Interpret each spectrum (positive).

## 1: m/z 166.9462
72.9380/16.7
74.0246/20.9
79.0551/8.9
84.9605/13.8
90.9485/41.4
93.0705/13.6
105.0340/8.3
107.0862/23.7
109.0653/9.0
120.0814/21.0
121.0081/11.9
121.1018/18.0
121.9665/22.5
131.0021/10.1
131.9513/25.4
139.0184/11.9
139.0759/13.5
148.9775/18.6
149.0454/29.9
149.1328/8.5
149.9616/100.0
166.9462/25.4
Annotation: No formula scored well. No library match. Retention 4.8 min.

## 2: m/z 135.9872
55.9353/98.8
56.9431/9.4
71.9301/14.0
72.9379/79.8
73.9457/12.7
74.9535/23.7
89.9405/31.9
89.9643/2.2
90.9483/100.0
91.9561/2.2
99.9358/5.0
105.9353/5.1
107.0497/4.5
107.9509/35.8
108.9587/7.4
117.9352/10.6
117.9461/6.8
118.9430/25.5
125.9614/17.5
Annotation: Reads as inorganic or metal-containing ion. Retention 4.6 min.

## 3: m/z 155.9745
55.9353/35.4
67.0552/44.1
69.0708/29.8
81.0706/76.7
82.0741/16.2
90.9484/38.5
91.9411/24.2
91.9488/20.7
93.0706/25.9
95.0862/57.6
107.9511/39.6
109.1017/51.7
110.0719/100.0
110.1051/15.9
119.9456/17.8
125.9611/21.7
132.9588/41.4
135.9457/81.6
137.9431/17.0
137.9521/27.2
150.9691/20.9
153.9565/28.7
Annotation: No formula scored well. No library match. Retention 5.8 min.

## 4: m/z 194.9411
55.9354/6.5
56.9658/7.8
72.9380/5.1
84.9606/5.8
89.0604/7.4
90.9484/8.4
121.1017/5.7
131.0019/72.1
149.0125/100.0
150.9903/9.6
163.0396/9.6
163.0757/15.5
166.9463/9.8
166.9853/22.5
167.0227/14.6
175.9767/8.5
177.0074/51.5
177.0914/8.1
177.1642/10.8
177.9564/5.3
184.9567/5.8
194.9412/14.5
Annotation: No formula scored well. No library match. Retention 5.8 min.

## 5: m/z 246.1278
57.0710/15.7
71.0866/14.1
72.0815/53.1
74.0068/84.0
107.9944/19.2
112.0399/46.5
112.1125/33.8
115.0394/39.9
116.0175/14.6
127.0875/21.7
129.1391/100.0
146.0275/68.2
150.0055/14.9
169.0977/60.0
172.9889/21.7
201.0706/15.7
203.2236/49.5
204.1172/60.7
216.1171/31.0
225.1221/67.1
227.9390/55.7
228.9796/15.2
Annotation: Neutral losses: CH2O to 216.1171, C2H2O to 204.1172, C2H7N to 201.0706. Low-mass fragments fit 129.1391 C7H17N2+, 127.0875 C6H11N2O+, 112.1125 C7H14N+, 112.0399 C5H6NO2+, 72.0815 C4H10N+, 71.0866 C5H11+, 57.0710 C4H9+. Tentative formulas, best first: C10H20N3O2S+ (score 0.15, explains 64%). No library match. Retention 5.7 min.

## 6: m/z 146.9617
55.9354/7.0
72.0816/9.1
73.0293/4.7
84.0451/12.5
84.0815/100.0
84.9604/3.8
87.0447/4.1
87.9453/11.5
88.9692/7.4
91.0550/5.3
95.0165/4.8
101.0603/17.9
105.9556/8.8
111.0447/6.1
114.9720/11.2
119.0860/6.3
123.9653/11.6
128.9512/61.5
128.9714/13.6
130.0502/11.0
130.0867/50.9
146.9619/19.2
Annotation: Neutral losses: H2O to 128.9512. No formula scored well. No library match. Retention 6.1 min.

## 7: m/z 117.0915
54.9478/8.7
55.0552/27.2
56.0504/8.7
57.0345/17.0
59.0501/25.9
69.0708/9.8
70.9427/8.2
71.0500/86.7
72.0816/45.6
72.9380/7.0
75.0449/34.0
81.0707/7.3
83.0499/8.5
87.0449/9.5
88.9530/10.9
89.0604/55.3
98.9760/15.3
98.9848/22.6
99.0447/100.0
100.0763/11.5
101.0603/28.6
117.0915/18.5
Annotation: Likely formula C6H12O2 ([M+H]+, ion C6H13O2+). Retention 5.5 min.
Peaks: 117.0915 = C6H13O2+ precursor; 101.0603 = C5H9O2+ (CH4 lost); 89.0604 = C4H9O2+ (C2H4 lost); 87.0449 = C4H7O2+ (C2H6 lost); 83.0499 = C5H7O+ (CH6O lost); 81.0707 = C6H9+ (2 H2O lost); 75.0449 = C3H7O2+ (C3H6 lost); 71.0500 = C4H7O+ (C2H6O lost); 69.0708 = C5H9+ (CH4O2 lost); 59.0501 = C3H7O+ (C3H6O lost); 57.0345 = C3H5O+ (C3H8O lost); 55.0552 = C4H7+ (C2H6O2 lost)

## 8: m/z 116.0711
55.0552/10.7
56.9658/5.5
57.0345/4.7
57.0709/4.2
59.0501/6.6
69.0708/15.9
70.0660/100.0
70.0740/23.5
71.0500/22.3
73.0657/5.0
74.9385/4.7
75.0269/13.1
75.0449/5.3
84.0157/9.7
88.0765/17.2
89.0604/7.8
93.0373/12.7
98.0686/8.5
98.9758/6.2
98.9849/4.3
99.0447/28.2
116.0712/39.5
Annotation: Likely formula C5H9NO2 ([M+H]+, ion C5H10NO2+). Retention 6.0 min.
Peaks: 116.0712 = C5H10NO2+ precursor; 99.0447 = C5H7O2+ (NH3 lost); 89.0604 = C4H9O2+ (HCN lost); 88.0765 = C4H10NO+ (CO lost); 75.0449 = C3H7O2+ (C2H3N lost); 73.0657 = C4H9O+ (HNCO lost); 71.0500 = C4H7O+ (CH3NO lost); 70.0660 = C4H8N+ (CH2O2 lost); 59.0501 = C3H7O+ (C2H3NO lost); 57.0709 = C4H9+ (CHNO2 lost); 57.0345 = C3H5O+ (C2H5NO lost); 55.0552 = C4H7+ (CH3NO2 lost)

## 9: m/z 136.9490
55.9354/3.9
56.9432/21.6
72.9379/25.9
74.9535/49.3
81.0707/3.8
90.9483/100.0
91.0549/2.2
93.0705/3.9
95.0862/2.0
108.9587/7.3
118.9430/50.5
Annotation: Reads as inorganic or metal-containing ion. Retention 4.6 min.

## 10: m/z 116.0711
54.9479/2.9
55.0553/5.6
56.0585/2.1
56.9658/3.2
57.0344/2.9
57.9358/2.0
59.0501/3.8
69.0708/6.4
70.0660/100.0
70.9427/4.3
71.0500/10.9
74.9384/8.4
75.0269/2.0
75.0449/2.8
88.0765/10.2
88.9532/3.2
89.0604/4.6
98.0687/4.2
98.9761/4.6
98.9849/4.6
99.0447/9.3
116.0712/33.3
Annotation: Likely formula C5H9NO2 ([M+H]+, ion C5H10NO2+). Retention 4.6 min.
Peaks: 116.0712 = C5H10NO2+ precursor; 99.0447 = C5H7O2+ (NH3 lost); 89.0604 = C4H9O2+ (HCN lost); 88.0765 = C4H10NO+ (CO lost); 71.0500 = C4H7O+ (CH3NO lost); 70.0660 = C4H8N+ (CH2O2 lost); 55.0553 = C4H7+ (CH3NO2 lost)

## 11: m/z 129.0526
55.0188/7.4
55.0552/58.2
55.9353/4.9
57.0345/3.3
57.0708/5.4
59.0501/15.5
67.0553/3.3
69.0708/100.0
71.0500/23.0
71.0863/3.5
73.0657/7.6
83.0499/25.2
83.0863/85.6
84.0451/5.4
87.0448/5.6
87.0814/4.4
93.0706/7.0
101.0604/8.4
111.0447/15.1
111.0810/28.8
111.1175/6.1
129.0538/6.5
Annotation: Tentative composition C4H10NaO3+. This spectrum alone may not be enough to confirm it. Some main peaks are unassigned, so the spectrum may be mixed. Retention 5.5 min.

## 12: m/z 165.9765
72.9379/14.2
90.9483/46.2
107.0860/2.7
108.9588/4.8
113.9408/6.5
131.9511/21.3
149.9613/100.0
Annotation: Reads as inorganic or metal-containing ion. Retention 5.8 min.

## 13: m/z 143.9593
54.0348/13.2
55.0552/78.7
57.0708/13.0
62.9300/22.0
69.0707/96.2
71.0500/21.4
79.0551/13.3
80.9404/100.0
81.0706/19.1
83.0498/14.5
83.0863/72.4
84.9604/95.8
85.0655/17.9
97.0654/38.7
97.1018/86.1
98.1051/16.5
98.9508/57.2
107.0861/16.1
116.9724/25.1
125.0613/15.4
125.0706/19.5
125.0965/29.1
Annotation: No formula scored well. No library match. Retention 5.5 min.

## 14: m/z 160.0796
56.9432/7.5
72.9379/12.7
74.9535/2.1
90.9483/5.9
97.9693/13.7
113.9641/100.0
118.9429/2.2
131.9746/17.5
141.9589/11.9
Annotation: Reads as inorganic or metal-containing ion. Retention 5.9 min.

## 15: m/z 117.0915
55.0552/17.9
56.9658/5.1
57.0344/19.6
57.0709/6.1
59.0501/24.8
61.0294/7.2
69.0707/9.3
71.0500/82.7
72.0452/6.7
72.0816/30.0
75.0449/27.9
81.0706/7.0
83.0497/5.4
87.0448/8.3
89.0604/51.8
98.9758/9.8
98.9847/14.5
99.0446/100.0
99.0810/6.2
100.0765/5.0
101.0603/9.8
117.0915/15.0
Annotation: Likely formula C6H12O2 ([M+H]+, ion C6H13O2+). Retention 6.3 min.
Peaks: 117.0915 = C6H13O2+ precursor; 101.0603 = C5H9O2+ (CH4 lost); 99.0810 = C6H11O+ (H2O lost); 89.0604 = C4H9O2+ (C2H4 lost); 87.0448 = C4H7O2+ (C2H6 lost); 83.0497 = C5H7O+ (CH6O lost); 81.0706 = C6H9+ (2 H2O lost); 75.0449 = C3H7O2+ (C3H6 lost); 71.0500 = C4H7O+ (C2H6O lost); 69.0707 = C5H9+ (CH4O2 lost); 61.0294 = C2H5O2+ (C4H8 lost); 59.0501 = C3H7O+ (C3H6O lost); 57.0709 = C4H9+ (C2H4O2 lost); 57.0344 = C3H5O+ (C3H8O lost); 55.0552 = C4H7+ (C2H6O2 lost)

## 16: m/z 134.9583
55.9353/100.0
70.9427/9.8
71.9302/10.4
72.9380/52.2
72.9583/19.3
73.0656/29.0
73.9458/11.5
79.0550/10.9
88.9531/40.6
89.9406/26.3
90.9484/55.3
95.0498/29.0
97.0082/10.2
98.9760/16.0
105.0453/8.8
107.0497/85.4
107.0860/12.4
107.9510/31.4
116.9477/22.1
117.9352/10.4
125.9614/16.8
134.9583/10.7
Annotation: Reads as inorganic or metal-containing ion. Retention 5.8 min.

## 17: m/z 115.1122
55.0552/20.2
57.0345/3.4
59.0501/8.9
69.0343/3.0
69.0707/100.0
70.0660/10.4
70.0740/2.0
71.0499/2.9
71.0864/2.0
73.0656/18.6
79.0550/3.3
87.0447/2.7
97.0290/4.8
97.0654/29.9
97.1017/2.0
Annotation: Neutral losses: C3H6 to 73.0656, C2H6O to 69.0707. Low-mass fragments fit 73.0656 C4H9O+, 70.0660 C4H8N+, 69.0707 C5H9+, 59.0501 C3H7O+, 55.0552 C4H7+. No formula scored well. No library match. Retention 5.7 min.

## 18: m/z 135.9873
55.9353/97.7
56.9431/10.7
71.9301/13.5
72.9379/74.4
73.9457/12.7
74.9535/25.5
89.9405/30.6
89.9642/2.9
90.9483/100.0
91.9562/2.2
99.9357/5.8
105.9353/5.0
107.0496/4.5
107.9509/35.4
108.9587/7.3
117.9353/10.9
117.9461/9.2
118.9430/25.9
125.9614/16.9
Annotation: Reads as inorganic or metal-containing ion. Retention 3.9 min.

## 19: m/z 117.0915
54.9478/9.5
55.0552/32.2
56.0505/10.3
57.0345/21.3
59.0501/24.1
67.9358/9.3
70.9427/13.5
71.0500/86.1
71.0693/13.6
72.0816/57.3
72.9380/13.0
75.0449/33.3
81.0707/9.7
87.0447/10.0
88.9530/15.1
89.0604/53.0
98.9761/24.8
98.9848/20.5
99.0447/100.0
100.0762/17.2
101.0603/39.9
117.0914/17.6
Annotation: Likely formula C6H12O2 ([M+H]+, ion C6H13O2+). Retention 4.7 min.
Peaks: 117.0914 = C6H13O2+ precursor; 101.0603 = C5H9O2+ (CH4 lost); 89.0604 = C4H9O2+ (C2H4 lost); 87.0447 = C4H7O2+ (C2H6 lost); 81.0707 = C6H9+ (2 H2O lost); 75.0449 = C3H7O2+ (C3H6 lost); 71.0500 = C4H7O+ (C2H6O lost); 59.0501 = C3H7O+ (C3H6O lost); 57.0345 = C3H5O+ (C3H8O lost); 55.0552 = C4H7+ (C2H6O2 lost)

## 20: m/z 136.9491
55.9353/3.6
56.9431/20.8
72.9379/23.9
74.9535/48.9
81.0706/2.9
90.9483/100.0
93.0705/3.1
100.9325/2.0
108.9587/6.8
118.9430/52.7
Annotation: Reads as inorganic or metal-containing ion. Retention 4.0 min.

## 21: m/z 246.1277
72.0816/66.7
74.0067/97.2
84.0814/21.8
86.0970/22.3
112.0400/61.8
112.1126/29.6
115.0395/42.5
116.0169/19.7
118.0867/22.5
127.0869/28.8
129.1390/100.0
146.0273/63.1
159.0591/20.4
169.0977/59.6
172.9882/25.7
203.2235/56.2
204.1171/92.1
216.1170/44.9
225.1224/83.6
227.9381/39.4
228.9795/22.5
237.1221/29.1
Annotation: Neutral losses: CH2O to 216.1170, C2H2O to 204.1171. Low-mass fragments fit 129.1390 C7H17N2+, 118.0867 C5H12NO2+, 112.1126 C7H14N+, 112.0400 C5H6NO2+, 86.0970 C5H12N+, 84.0814 C5H10N+, 72.0816 C4H10N+. Tentative formulas, best first: C10H20N3O2S+ (score 0.17, explains 68%). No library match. Retention 6.2 min.

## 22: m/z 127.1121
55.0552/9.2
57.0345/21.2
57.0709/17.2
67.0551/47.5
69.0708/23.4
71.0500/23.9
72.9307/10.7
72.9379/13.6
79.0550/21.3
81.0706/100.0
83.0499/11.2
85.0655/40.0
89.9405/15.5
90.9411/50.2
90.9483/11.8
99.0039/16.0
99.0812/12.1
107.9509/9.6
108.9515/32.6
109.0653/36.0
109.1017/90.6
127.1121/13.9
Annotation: Likely formula C8H14O ([M+H]+, ion C8H15O+). Retention 5.5 min.
Peaks: 127.1121 = C8H15O+ precursor; 109.1017 = C8H13+ (H2O lost); 99.0812 = C6H11O+ (C2H4 lost); 85.0655 = C5H9O+ (C3H6 lost); 83.0499 = C5H7O+ (C3H8 lost); 81.0706 = C6H9+ (C2H6O lost); 79.0550 = C6H7+ (C2H8O lost); 71.0500 = C4H7O+ (C4H8 lost); 69.0708 = C5H9+ (C3H6O lost); 67.0551 = C5H7+ (C3H8O lost); 57.0709 = C4H9+ (C4H6O lost); 57.0345 = C3H5O+ (C5H10 lost); 55.0552 = C4H7+ (C4H8O lost)

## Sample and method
Species: Mus musculus
Acquired on: Q-Exactive
Study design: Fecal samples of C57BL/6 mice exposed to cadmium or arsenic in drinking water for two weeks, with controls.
Material: feces
Method: nanoLC Q-Exactive positive DDA
Strain: C57BL/6
Time: 2 weeks exposure
Medium: drinking water
Title: Fecal samples of mice exposed to heavy metals
